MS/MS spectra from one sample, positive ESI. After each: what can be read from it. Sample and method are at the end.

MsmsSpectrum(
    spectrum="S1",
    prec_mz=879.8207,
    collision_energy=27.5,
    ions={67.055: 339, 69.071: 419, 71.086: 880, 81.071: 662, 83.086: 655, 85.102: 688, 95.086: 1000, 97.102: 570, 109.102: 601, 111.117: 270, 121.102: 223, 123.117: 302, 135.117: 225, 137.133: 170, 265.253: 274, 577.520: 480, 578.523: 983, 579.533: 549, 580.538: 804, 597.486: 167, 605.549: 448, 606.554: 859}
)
Small ions: 111.117 C8H15+, 109.102 C8H13+, 97.102 C7H13+, 95.086 C7H11+, 85.102 C6H13+, 83.086 C6H11+, 81.071 C6H9+, 71.086 C5H11+, 69.071 C5H9+, 67.055 C5H7+. It comes off at 24.5 min.

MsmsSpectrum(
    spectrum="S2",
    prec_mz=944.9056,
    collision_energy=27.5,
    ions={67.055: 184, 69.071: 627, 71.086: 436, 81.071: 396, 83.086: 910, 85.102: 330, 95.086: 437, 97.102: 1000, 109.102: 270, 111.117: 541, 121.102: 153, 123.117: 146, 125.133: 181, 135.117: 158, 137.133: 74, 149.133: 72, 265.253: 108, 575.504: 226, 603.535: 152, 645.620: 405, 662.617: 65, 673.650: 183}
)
Ion formula probably C61H118NO5+. It comes off at 24.6 min.
Fragment ions: 67.055 C5H7+; 69.071 C5H9+; 71.086 C5H11+; 81.071 C6H9+; 83.086 C6H11+; 85.102 C6H13+; 95.086 C7H11+; 97.102 C7H13+; 109.102 C8H13+; 111.117 C8H15+; 125.133 C9H17+; 265.253 C18H33O+; 575.504 C37H67O4+; 645.620 C43H81O3+

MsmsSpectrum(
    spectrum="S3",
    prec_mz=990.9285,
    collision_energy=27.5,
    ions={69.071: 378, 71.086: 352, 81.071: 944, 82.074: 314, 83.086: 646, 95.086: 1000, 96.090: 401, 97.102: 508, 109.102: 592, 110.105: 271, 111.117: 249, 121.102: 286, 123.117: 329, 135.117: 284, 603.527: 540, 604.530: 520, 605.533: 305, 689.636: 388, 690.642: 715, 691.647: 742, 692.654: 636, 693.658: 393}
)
Small ions: 111.117 C8H15+, 109.102 C8H13+, 97.102 C7H13+, 95.086 C7H11+, 83.086 C6H11+, 81.071 C6H9+, 71.086 C5H11+, 69.071 C5H9+. It comes off at 24.6 min.

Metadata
Organism or sample type: Homo sapiens
MS platform: Thermo Q Exactive Orbitrap
Preparation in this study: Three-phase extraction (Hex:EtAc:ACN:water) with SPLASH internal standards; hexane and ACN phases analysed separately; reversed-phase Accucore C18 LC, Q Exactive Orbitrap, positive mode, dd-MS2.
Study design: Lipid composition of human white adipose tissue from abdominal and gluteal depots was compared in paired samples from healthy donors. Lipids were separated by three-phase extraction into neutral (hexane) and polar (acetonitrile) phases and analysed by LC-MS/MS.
Clinical group: healthy
Material: adipose tissue
Extract: hexane phase (neutral lipids)
Sample: extraction phase: HEX
Project: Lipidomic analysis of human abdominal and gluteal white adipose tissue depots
